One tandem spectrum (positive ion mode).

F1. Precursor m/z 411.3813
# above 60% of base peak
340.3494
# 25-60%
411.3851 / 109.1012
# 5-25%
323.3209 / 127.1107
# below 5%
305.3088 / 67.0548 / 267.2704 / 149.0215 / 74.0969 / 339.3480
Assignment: Best ion formula, uncertain: C26H51O3+. A better scan would help confirm this. Much of the strong signal is not assigned to this ion. Eluted at 275 s.

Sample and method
Species: Mus musculus
Study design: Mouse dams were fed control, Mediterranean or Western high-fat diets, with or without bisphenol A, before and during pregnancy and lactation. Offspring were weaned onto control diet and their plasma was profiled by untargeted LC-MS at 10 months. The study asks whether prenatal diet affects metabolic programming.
Time: 10 months
Treatment: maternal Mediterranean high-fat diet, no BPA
Material: plasma
Project: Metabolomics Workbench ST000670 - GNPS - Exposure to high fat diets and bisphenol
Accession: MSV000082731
